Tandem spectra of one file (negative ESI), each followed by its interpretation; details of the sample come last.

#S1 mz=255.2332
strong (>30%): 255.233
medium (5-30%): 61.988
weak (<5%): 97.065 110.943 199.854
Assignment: Tentative composition C16H31O2-. May be an in-source fragment. Retention 4.1 min. Collision energy 77.

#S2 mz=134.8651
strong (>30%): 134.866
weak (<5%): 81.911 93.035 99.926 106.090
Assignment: Reads as inorganic or metal-containing ion. This scan alone may not settle the call. Estimated probability 0.78. The spectrum may be mixed. Retention 4.1 min. Collision energy 77.

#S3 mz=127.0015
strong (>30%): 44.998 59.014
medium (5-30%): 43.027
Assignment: Probably not a sample metabolite as such: salt cluster ion, C3H4O4Na-. Estimated probability 0.96. Retention 4.1 min. Collision energy 77.

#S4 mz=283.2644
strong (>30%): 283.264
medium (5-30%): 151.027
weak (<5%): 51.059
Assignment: Composition C18H35O2-; not identified further. This scan alone may not settle the call. Retention 4.1 min. Collision energy 77.

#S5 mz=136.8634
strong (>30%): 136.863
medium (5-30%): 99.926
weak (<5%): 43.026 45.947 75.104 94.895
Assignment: Reads as inorganic or metal-containing ion. This scan alone may not settle the call. Estimated probability 0.78. The spectrum may be mixed. Retention 4.1 min. Collision energy 77.

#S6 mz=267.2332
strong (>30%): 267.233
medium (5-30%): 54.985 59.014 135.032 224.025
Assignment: Tentative composition C17H31O2-. This scan alone may not settle the call. Retention 4.1 min. Collision energy 77.

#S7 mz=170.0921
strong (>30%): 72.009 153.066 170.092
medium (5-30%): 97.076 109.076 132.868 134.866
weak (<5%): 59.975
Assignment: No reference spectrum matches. No confident formula. Precursor loses NH3 to 153.066. Retention 4.1 min. Collision energy 77.

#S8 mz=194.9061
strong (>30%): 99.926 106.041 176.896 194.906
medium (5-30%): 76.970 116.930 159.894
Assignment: Reads as inorganic or metal-containing ion. Estimated probability 0.80. Retention 4.1 min. Collision energy 77.

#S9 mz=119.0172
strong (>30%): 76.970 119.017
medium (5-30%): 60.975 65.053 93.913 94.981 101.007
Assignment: Tentative composition C4H7O2S-. Likely class: Sulfonyls. Estimated probability 0.51. Retention 4.1 min. Collision energy 77.
Assigned peaks: 60.975: CHOS- loss of C3H6O; 76.970: CHO2S- loss of C3H6; 101.007: C4H5OS- loss of H2O; 119.017: precursor

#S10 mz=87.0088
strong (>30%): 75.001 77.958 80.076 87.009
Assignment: Composition C3H3O3-; not identified further. Retention 4.1 min. Collision energy 77.

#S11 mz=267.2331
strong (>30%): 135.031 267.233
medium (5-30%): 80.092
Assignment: Tentative composition C17H31O2-. This scan alone may not settle the call. Retention 4.1 min. Collision energy 77.

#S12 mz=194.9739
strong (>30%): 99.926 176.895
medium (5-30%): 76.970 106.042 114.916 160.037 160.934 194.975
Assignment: Reads as inorganic or metal-containing ion. Estimated probability 0.80. The spectrum may be mixed. Retention 4.1 min. Collision energy 77.

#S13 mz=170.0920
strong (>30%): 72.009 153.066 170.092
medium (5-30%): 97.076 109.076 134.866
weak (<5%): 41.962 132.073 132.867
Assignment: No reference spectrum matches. No confident formula. Precursor loses NH3 to 153.066. Retention 4.2 min. Collision energy 77.

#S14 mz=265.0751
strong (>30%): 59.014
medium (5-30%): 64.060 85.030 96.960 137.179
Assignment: Composition C10H17O6S-; not identified further. This scan alone may not settle the call. Estimated probability 0.93. Retention 4.2 min. Collision energy 77.
Assigned peaks: 59.014: C2H3O2-; 85.030: C4H5O2-; 96.960: HO4S-

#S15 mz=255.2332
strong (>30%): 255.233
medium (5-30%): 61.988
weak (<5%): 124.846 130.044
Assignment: Composition C16H31O2-; not identified further. May be an in-source fragment. Retention 4.2 min. Collision energy 77.

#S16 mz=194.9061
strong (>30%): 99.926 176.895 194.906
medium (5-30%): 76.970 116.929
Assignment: Reads as inorganic or metal-containing ion. Estimated probability 0.80. Retention 4.2 min. Collision energy 77.

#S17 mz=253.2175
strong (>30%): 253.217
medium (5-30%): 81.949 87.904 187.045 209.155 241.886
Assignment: Composition C16H29O2-; not identified further. May be an in-source fragment. Retention 4.2 min. Collision energy 77.

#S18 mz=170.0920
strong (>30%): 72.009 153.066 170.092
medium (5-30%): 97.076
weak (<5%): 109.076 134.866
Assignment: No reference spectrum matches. No confident formula. Precursor loses NH3 to 153.066. Retention 4.2 min. Collision energy 77.

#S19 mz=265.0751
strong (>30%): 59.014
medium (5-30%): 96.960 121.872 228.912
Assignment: Tentative composition C10H17O6S-. Estimated probability 0.81. Retention 4.2 min. Collision energy 77.
Assigned peaks: 59.014: C2H3O2-; 96.960: HO4S-

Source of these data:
Organism or sample type: Escherichia coli
Mass spectrometer: Thermo Orbitrap Exploris 240
Strain: clinical isolate
Material: bacterial cell pellet
Treatment: untreated growth control
Time: 4 h
Data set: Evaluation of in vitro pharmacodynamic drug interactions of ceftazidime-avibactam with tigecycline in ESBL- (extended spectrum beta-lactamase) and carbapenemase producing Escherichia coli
